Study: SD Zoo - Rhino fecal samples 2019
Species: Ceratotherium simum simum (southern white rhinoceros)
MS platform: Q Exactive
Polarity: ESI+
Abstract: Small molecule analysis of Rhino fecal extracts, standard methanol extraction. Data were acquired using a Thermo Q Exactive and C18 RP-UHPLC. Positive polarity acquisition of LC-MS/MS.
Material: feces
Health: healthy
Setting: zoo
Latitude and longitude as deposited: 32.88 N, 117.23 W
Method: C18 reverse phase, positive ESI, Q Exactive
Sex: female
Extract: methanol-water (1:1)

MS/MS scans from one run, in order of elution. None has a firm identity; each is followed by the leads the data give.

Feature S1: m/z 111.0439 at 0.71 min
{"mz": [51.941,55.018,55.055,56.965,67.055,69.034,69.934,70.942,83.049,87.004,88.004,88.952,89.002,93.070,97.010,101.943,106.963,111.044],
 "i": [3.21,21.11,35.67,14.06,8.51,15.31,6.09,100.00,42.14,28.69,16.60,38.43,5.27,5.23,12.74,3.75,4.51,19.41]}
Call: The ion is C6H7O2+.

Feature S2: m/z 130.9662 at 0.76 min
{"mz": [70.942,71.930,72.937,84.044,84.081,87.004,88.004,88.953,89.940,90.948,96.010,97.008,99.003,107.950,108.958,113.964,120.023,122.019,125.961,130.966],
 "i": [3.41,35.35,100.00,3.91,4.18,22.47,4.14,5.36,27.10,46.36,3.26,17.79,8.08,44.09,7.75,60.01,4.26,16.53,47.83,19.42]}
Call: Reads as iron adduct ion (FeC2H5NO2+).

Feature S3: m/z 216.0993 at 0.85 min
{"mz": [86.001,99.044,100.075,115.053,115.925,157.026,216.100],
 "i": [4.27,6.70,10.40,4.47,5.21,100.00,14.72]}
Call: Best ion formula, uncertain: C11H15NNaO2+.
Fragment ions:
  216.100: C11H15NNaO2+ (precursor)
  157.026: C8H6NaO2+ (loss of C3H9N)
  100.075: C5H10NO+ (loss of C6H5NaO)
  99.044: C5H7O2+ (loss of C6H8NNa)

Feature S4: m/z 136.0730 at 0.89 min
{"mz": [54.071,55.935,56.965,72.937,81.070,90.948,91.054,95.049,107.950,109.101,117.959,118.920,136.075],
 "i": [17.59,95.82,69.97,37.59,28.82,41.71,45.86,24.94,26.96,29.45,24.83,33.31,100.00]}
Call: Likely inorganic or metal-containing ion.

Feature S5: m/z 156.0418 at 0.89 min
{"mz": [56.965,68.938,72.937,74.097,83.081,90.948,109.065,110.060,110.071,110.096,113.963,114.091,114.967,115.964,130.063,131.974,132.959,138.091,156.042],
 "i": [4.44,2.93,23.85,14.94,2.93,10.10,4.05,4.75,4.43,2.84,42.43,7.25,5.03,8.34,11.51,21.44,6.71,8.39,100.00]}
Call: The ion is C8H7NNaO+. This ion alone may not settle the call. Some main peaks are unassigned, so the spectrum may be mixed.

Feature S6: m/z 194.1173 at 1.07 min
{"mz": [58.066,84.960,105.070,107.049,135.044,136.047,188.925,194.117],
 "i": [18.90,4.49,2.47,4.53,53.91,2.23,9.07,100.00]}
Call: [M]+ of C11H16NO2; best candidate, uncertain: (4-carboxyphenyl)methyl-trimethylazanium, C[N+](C)(C)Cc1ccc(C(=O)O)cc1.
Fragment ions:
  194.117: C11H16NO2+ (precursor)
  135.044: C8H7O2+ (loss of C3H9N)
  107.049: C7H7O+ (loss of C4H9NO)
  105.070: C8H9+ (loss of C3H7NO2)
  58.066: C3H8N+ (loss of C8H8O2)
Ranked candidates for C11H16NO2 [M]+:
  (4-carboxyphenyl)methyl-trimethylazanium, C[N+](C)(C)Cc1ccc(C(=O)O)cc1 (56%)
  (3-carboxyphenyl)methyl-trimethylazanium, C[N+](C)(C)Cc1cccc(C(=O)O)c1 (6%)
  other (38%)

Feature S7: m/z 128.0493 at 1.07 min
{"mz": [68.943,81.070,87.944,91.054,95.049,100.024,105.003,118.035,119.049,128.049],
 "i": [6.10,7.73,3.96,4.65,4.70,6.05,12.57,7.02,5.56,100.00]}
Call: Best ion formula, uncertain: C9H6N+. This ion alone may not settle the call.

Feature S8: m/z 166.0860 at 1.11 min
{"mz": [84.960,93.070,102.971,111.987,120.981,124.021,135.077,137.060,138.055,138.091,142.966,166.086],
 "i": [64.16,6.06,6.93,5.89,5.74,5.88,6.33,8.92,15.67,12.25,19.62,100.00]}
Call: Ion C9H12NO2+, likely [M+H]+ of C9H11NO2; structure open.
